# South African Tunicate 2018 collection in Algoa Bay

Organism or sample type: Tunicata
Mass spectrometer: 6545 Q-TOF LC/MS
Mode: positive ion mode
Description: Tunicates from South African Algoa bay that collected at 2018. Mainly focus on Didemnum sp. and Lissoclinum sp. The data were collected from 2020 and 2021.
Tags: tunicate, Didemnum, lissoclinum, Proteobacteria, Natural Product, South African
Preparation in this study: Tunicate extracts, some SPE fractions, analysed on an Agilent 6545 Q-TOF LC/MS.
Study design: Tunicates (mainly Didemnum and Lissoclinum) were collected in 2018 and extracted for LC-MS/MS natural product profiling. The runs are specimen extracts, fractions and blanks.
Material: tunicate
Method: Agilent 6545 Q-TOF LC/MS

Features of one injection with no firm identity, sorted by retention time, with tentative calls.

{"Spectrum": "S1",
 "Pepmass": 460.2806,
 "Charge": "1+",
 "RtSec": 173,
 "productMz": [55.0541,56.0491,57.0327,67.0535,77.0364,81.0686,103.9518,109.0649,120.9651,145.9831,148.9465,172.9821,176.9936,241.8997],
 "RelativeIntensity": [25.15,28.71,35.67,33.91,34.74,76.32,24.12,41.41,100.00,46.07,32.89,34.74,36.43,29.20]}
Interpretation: Tentative composition C21H44NNaO6P+. A better scan would help confirm this.

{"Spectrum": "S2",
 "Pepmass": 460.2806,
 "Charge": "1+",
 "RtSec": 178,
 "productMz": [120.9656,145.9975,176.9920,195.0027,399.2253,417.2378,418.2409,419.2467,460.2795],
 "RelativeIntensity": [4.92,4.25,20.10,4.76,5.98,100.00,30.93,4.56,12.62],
 "assignment": ["","C2H6NNaO3P+","C3H7NaO5P+","C3H9NaO6P+","C19H37NaO5P+ loss of C2H7NO","C19H39NaO6P+ loss of C2H5N","","","C21H44NNaO6P+ (precursor)"]}
Interpretation: A weak lead: LPE O-16:1, C21H44NO6P, [M+Na]+.

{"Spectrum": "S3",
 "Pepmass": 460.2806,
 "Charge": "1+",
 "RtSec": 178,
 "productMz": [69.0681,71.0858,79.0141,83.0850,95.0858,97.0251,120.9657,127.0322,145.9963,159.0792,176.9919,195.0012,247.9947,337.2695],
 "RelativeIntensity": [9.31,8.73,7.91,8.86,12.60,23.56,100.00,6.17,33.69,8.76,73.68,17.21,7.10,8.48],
 "assignment": ["","C5H11+","","C6H11+","C7H11+","C3H6NaO2+","","","","C11H11O+","C3H7NaO5P+","","","C19H38NaO3+"]}
Interpretation: Tentative composition C21H44NNaO6P+.

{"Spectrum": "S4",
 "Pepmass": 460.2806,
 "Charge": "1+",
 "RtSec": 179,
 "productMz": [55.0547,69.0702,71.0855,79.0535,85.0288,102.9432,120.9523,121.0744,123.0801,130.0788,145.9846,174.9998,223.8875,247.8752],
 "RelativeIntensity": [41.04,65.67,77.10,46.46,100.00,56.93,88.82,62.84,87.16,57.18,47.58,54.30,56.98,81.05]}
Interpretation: Tentative composition C21H44NNaO6P+. A better scan would help confirm this.

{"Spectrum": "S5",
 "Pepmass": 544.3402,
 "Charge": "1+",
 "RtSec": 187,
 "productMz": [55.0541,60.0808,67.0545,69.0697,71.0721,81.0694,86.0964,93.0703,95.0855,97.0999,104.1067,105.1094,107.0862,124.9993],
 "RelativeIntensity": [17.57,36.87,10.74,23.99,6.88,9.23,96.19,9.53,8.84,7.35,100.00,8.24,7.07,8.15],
 "assignment": ["C4H7+","C3H10N+","C5H7+","C5H9+","","C6H9+","C5H12N+","C7H9+","C7H11+","","C5H14NO+","","C8H11+",""]}
Interpretation: Tentative composition C26H52NNaO7P+. A better scan would help confirm this.

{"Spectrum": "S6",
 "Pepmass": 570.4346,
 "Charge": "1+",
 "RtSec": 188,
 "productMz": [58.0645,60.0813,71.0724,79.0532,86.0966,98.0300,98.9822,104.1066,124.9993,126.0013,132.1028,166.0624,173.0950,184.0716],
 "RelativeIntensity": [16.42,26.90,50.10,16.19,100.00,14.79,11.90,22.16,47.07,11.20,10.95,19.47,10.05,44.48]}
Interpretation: Fragments with one fitting formula: 104.1066 C5H14NO+, 86.0966 C5H12N+, 79.0532 C6H7+, 60.0813 C3H10N+, 58.0645 C3H8N+.

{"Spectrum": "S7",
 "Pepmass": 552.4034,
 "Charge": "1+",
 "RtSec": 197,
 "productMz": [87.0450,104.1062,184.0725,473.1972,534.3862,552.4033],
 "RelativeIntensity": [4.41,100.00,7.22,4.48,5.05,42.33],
 "assignment": ["","C5H14NO+","C5H15NO4P+","","","C28H59NO7P+ (precursor)"]}
Interpretation: A weak lead: LPC 20:0, C28H58NO7P, [M+H]+.

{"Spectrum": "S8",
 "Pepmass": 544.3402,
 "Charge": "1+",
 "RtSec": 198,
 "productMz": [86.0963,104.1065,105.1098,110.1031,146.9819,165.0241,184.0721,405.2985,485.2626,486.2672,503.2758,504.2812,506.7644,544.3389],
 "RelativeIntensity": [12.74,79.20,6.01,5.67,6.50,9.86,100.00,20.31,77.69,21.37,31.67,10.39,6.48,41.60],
 "assignment": ["C5H12N+","C5H14NO+","","","","","C5H15NO4P+","C25H41O4+","C25H42O7P+ loss of C3H9N","","","","","C28H51NO7P+ (precursor)"]}
Interpretation: Likely the lipid LPC 20:4 (C28H50NO7P, [M+H]+).

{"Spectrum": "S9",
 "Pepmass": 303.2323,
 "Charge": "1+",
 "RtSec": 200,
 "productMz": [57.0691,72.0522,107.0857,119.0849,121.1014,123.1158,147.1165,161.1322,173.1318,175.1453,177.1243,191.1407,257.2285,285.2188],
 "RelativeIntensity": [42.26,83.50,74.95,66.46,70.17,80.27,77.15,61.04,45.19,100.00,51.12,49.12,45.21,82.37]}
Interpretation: Ion formula C20H31O2+; adduct and structure open.

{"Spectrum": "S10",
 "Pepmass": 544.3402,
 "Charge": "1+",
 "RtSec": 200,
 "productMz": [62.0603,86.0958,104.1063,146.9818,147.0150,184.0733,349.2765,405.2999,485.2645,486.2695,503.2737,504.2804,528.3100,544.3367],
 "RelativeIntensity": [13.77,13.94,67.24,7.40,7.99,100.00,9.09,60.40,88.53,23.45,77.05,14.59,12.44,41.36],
 "assignment": ["C2H8NO+","C5H12N+","C5H14NO+","C2H5NaO4P+","","","","C25H41O4+","C23H43NaO7P+ loss of C3H9N","","","","","C26H52NNaO7P+ (precursor)"]}
Interpretation: Tentative composition C26H52NNaO7P+. Likely class: Glycerophospholipids. Another ion of the same compound would help confirm this.

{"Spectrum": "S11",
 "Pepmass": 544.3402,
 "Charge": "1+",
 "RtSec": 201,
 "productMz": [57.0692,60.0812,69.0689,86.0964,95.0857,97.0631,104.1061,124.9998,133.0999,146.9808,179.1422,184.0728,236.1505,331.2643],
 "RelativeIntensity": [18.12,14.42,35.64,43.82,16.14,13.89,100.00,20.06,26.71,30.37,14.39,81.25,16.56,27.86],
 "assignment": ["C4H9+","C3H10N+","C5H9+","C5H12N+","C7H11+","C4H10NaO+","C5H14NO+","","C10H13+","C2H5NaO4P+","C12H19O+","","",""]}
Interpretation: Likely the lipid LPC 18:1 (C26H52NO7P, [M+Na]+). Another ion of the same compound would help confirm this.

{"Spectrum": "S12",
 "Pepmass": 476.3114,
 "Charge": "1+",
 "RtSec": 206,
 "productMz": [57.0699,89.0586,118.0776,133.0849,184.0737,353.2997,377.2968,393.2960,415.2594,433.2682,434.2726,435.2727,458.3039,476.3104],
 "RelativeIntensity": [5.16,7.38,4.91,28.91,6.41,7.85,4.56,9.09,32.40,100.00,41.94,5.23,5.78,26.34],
 "assignment": ["C4H9+","","","","","C20H42NaO3+","","","C20H41NaO5P+ loss of C2H7NO","C20H43NaO6P+ loss of C2H5N","","","","C22H48NNaO6P+ (precursor)"]}
Interpretation: A weak lead: LPE O-17:0, C22H48NO6P, [M+Na]+.

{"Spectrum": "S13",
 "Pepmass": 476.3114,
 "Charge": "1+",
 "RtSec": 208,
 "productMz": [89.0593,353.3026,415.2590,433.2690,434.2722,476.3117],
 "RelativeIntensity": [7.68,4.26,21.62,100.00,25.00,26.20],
 "assignment": ["","C20H42NaO3+","C20H41NaO5P+ loss of C2H7NO","C20H43NaO6P+ loss of C2H5N","","C22H48NNaO6P+ (precursor)"]}
Interpretation: A weak lead: LPE O-17:0, C22H48NO6P, [M+Na]+.

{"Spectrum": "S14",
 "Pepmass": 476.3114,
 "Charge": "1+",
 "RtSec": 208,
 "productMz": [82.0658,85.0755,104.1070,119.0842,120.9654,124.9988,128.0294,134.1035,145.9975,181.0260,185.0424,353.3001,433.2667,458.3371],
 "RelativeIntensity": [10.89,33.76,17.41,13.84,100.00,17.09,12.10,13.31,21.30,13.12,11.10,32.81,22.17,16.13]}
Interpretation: Ion formula C22H48NNaO6P+; adduct and structure open. A better scan would help confirm this.

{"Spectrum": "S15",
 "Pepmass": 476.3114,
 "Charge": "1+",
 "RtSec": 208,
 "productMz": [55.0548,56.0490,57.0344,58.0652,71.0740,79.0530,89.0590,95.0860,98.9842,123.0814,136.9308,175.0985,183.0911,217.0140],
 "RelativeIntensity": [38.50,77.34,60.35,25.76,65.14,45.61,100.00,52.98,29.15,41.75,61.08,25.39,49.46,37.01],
 "assignment": ["C4H7+","C3H6N+","","C3H8N+","","","","C7H11+","","","","C11H13NO+•","",""]}
Interpretation: A weak lead: LPE O-17:0, C22H48NO6P, [M+Na]+. A better scan would help confirm this.

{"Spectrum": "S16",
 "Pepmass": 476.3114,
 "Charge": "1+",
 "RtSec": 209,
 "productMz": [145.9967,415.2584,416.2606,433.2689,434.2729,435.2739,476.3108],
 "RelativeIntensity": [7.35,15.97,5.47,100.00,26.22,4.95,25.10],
 "assignment": ["C2H6NNaO3P+","C20H41NaO5P+ loss of C2H7NO","","C20H43NaO6P+ loss of C2H5N","","","C22H48NNaO6P+ (precursor)"]}
Interpretation: A weak lead: LPE O-17:0, C22H48NO6P, [M+Na]+.

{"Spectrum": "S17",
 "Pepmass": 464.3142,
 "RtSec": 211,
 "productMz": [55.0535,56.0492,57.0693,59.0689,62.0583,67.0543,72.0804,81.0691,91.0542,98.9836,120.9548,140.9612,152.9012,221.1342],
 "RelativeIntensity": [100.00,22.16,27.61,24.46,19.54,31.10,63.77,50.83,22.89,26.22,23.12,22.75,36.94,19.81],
 "assignment": ["C4H7+","C3H6N+","C4H9+","","","C5H7+","C4H10N+","C6H9+","C7H7+","H4O4P+","","","",""]}
Interpretation: A weak lead: LPE O-18:2, C23H46NO6P, [M+H]+. A better scan would help confirm this.

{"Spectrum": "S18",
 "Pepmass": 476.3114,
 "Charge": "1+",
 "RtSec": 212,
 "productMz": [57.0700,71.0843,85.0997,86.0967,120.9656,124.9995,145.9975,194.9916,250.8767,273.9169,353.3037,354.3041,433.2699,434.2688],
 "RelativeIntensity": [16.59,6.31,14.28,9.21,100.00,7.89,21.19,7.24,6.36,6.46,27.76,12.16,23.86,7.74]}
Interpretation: Tentative composition C22H48NNaO6P+.

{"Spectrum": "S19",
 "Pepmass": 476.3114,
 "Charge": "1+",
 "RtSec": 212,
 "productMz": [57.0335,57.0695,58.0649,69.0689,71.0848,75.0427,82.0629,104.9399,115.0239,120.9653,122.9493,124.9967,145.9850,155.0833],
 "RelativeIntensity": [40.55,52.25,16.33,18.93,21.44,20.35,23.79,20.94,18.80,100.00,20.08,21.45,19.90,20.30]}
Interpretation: Tentative composition C22H48NNaO6P+. Another ion of the same compound would help confirm this.

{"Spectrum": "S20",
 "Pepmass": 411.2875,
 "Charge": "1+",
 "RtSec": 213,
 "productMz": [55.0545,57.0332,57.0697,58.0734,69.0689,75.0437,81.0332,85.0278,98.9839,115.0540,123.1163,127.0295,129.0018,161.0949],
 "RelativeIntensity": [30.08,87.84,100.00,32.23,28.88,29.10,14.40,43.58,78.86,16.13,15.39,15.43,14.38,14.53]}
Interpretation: Tentative formulas, best first: C20H44O6P+, score 0.32. Fragments with one fitting formula: 123.1163 C9H15+, 115.0540 C9H7+, 85.0278 C4H5O2+, 75.0437 C3H7O2+, 69.0689 C5H9+, 57.0697 C4H9+, 57.0332 C3H5O+, 55.0545 C4H7+.

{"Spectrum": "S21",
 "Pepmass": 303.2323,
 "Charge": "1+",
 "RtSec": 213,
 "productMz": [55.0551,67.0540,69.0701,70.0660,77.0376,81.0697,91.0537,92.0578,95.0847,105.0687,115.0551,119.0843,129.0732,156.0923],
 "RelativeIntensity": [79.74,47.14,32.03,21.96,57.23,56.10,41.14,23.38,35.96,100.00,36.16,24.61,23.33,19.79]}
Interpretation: Fragments with one fitting formula: 105.0687 C8H9+, 95.0847 C7H11+, 91.0537 C7H7+, 81.0697 C6H9+, 77.0376 C6H5+, 69.0701 C5H9+, 67.0540 C5H7+.

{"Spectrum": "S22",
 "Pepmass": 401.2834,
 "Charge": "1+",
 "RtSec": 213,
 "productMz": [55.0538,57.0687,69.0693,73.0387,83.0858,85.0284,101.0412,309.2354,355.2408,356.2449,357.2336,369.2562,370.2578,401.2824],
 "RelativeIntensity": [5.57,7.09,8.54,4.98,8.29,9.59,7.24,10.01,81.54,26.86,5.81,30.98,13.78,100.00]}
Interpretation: Neutral losses: CH4O to 369.2562, C2H6O to 355.2408. Fragments with one fitting formula: 85.0284 C4H5O2+, 83.0858 C6H11+, 73.0387 C2H5N2O+, 69.0693 C5H9+, 55.0538 C4H7+.

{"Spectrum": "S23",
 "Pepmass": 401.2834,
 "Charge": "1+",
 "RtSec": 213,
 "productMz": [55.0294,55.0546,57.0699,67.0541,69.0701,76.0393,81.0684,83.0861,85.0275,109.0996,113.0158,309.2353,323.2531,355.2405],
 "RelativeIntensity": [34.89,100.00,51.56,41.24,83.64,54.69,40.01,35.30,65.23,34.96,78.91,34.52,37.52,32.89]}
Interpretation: Tentative formulas, best first: C21H41N2O3S+, score 0.26. Neutral losses: C2H6O to 355.2405. Fragments with one fitting formula: 85.0275 C4H5O2+, 83.0861 C6H11+, 76.0393 C2H6NO2+, 69.0701 C5H9+, 67.0541 C5H7+, 57.0699 C4H9+, 55.0546 C4H7+, 55.0294 C2H3N2+.

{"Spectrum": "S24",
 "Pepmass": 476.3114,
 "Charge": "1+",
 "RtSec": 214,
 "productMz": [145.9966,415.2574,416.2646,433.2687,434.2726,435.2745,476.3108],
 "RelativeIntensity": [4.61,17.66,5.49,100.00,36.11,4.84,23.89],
 "assignment": ["C2H6NNaO3P+","C20H41NaO5P+ loss of C2H7NO","","C20H43NaO6P+ loss of C2H5N","","","C22H48NNaO6P+ (precursor)"]}
Interpretation: A weak lead: LPE O-17:0, C22H48NO6P, [M+Na]+.

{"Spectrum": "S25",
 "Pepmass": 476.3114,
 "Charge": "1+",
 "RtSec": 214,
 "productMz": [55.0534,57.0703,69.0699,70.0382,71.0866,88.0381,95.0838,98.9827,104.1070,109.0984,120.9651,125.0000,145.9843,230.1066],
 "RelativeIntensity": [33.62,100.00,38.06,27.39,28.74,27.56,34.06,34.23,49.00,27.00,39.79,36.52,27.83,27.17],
 "assignment": ["C4H7+","C4H9+","C5H9+","","","C3H6NO2+","","","C5H14NO+","","","","",""]}
Interpretation: Tentative composition C22H48NNaO6P+. Another ion of the same compound would help confirm this.

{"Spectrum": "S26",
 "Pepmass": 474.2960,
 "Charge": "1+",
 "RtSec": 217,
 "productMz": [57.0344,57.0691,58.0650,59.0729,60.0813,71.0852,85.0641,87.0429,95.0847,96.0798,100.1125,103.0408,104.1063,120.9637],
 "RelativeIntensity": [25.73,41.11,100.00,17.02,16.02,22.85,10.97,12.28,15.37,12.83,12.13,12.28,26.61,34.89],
 "assignment": ["","C4H9+","C3H8N+","","C3H10N+","C5H11+","C5H9O+","C4H7O2+","C7H11+","C6H10N+","C6H14N+","C7H5N+•","C5H14NO+",""]}
Interpretation: Tentative composition C22H46NNaO6P+. A better scan would help confirm this.

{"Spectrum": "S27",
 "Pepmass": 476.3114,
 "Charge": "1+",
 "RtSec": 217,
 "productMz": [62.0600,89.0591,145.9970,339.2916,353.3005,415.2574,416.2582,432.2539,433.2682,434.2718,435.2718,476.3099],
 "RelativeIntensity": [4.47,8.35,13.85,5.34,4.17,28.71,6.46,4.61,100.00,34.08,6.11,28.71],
 "assignment": ["C2H8NO+","","C2H6NNaO3P+","","C20H42NaO3+","C20H41NaO5P+ loss of C2H7NO","","","C20H43NaO6P+ loss of C2H5N","","","C22H48NNaO6P+ (precursor)"]}
Interpretation: A weak lead: LPE O-17:0, C22H48NO6P, [M+Na]+.

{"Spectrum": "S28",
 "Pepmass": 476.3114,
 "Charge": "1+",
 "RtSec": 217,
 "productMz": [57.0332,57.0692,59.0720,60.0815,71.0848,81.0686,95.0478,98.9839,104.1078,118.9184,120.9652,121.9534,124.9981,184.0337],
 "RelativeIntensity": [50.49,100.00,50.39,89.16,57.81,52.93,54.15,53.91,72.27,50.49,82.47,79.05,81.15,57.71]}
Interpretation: Ion formula C22H48NNaO6P+; adduct and structure open. A better scan would help confirm this.

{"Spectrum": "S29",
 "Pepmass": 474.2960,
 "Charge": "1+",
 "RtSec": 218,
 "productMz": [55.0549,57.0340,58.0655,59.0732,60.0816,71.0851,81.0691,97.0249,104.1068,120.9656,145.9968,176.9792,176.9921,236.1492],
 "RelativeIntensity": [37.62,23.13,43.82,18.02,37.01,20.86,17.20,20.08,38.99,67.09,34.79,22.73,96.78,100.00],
 "assignment": ["C4H7+","C3H5O+","C3H8N+","","C3H10N+","C5H11+","C6H9+","C3H6NaO2+","C5H14NO+","","C2H6NNaO3P+","","C3H7NaO5P+",""]}
Interpretation: Tentative composition C22H46NNaO6P+. A better scan would help confirm this.
